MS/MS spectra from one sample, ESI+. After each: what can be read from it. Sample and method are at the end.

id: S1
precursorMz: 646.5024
105.071 | 15 [C8H9+]
147.118 | 8 [C11H15+]
277.223 | 14
330.272 | 33
335.265 | 17
351.254 | 16 [C21H35O4+]
384.323 | 20
593.457 | 11 [C39H61O4+ loss of 2 H2O + NH3]
593.515 | 11
610.510 | 11
610.565 | 23
611.446 | 10
611.471 | 100 [C39H63O5+ loss of H2O + NH3]
611.519 | 14
611.537 | 8
611.563 | 8
611.583 | 11
628.476 | 42
628.497 | 9 [C39H66NO5+ loss of H2O]
628.545 | 26
629.544 | 14
646.506 | 79 [C39H68NO6+ (precursor)]
Result: Ion formula probably C39H68NO6+. Confidence 0.77. It comes off at 9.7 min.

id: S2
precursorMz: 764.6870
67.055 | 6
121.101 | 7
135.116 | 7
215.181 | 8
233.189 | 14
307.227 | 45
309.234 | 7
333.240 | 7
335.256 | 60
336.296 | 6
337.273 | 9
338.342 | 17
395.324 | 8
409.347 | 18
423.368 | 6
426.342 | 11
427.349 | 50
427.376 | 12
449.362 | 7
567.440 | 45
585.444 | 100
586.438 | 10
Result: Low-mass fragments fit 135.116 C10H15+, 121.101 C9H13+, 67.055 C5H7+. It comes off at 9.8 min.

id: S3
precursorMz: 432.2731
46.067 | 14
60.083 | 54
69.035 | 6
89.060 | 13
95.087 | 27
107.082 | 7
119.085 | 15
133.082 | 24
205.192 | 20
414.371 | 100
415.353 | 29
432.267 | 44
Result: Ion formula probably C25H38NO5+. This ion alone may not settle the call. It comes off at 9.9 min.

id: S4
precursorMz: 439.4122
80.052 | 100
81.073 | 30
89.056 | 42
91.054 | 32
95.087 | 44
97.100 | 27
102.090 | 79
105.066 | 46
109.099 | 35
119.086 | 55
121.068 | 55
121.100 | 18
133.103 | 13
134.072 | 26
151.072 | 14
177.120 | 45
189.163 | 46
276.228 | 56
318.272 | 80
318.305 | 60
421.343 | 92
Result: Low-mass fragments fit 119.086 C9H11+, 95.087 C7H11+, 91.054 C7H7+. It comes off at 9.7 min.

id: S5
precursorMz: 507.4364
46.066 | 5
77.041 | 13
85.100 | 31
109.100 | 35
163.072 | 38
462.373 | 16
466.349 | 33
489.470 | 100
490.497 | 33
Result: Low-mass fragments fit 85.100 C6H13+, 46.066 C2H8N+. It comes off at 9.7 min.

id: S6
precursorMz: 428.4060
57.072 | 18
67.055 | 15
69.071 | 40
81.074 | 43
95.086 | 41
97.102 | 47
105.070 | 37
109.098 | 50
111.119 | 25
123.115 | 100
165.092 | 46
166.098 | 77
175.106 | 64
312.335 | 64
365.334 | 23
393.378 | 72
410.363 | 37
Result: Low-mass fragments fit 165.092 C10H13O2+, 105.070 C8H9+, 95.086 C7H11+, 69.071 C5H9+, 67.055 C5H7+. It comes off at 9.8 min.

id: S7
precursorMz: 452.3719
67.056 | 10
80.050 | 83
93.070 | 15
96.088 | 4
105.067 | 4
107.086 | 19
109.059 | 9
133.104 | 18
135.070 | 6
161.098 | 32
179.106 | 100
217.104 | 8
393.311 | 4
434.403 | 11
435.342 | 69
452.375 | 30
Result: Low-mass fragments fit 107.086 C8H11+, 93.070 C7H9+, 80.050 C5H6N+. It comes off at 9.7 min.

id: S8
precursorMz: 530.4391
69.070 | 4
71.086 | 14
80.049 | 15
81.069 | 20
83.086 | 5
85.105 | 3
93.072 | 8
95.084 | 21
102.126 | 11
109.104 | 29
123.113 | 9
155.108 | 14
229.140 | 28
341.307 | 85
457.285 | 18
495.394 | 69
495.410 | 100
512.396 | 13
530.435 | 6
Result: Low-mass fragments fit 83.086 C6H11+, 71.086 C5H11+. It comes off at 9.7 min.

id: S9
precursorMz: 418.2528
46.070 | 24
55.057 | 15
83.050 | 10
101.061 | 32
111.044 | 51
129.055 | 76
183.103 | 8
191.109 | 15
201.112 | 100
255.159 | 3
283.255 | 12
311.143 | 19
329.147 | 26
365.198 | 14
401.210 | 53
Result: Low-mass fragments fit 101.061 C5H9O2+, 83.050 C5H7O+. It comes off at 10.0 min.

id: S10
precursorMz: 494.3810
95.088 | 16
105.070 | 6 [C8H9+]
109.103 | 13
111.119 | 7
119.080 | 11
164.081 | 11
191.108 | 7
225.081 | 10
227.109 | 10
273.192 | 8
278.120 | 5
283.259 | 8
359.290 | 9
359.329 | 6 [C25H43O+ loss of C4H9NO4]
399.323 | 10
413.343 | 100 [C28H45O2+ loss of CH7NO3]
415.347 | 20
423.336 | 24 [C25H45NO4+•]
441.339 | 40 [C29H45O3+ loss of 2 H2O + NH3]
459.347 | 92 [C29H47O4+ loss of H2O + NH3]
477.353 | 34
494.387 | 13 [C29H52NO5+ (precursor)]
Result: Ion formula probably C29H52NO5+. A better scan would help confirm this. Confidence 0.69. It comes off at 9.9 min.

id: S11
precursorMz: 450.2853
60.082 | 7
73.070 | 7
75.047 | 7
105.071 | 31 [C8H9+]
107.050 | 32 [C7H7O+]
119.086 | 17 [C9H11+]
121.065 | 19 [C8H9O+]
129.053 | 6
133.064 | 100
135.081 | 11 [C9H11O+]
147.080 | 72 [C10H11O+]
149.016 | 8
163.073 | 10
165.090 | 39
181.088 | 50 [C13H11N+•]
223.136 | 21 [C16H17N+•]
349.163 | 10 [C19H25O6+ loss of C6H15N]
373.184 | 5
391.208 | 7
433.241 | 9
433.265 | 23
433.400 | 12
Result: Ion formula C25H40NO6+; adduct and structure open. Likely class: Benzene and substituted derivatives. Confidence 0.99. It comes off at 10.0 min.

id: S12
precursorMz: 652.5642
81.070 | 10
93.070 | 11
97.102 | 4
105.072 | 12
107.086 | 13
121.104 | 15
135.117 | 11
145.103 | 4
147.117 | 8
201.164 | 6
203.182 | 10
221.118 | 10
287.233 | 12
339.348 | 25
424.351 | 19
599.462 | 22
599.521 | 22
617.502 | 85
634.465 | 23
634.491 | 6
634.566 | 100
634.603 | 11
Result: Low-mass fragments fit 147.117 C11H15+, 135.117 C10H15+, 107.086 C8H11+, 93.070 C7H9+, 81.070 C6H9+. It comes off at 9.8 min.

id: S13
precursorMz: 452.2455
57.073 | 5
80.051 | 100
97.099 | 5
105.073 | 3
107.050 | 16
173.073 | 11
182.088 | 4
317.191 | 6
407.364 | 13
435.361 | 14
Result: Low-mass fragments fit 107.050 C7H7O+, 80.051 C5H6N+. It comes off at 9.9 min.

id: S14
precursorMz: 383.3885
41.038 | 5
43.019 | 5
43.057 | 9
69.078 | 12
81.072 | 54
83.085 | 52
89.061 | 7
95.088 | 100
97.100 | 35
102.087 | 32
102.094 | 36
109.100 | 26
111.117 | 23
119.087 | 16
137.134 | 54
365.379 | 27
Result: Precursor loses H2O to 365.379. Low-mass fragments fit 111.117 C8H15+, 83.085 C6H11+. It comes off at 9.7 min.

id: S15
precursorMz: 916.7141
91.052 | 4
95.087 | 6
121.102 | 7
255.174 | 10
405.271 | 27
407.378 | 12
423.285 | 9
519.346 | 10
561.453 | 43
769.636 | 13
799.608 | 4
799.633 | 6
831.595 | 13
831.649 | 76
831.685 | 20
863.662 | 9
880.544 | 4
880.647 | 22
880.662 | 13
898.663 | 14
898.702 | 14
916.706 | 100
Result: Precursor loses H2O to 898.702. Low-mass fragments fit 121.102 C9H13+, 95.087 C7H11+. It comes off at 9.8 min.

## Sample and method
Source given for the study: unidentified soil organisms
Acquired on: TripleTOF 5600
Method: positive mode, TripleTOF 5600
Material: soil
Project: Nitrogen deposition soil samples
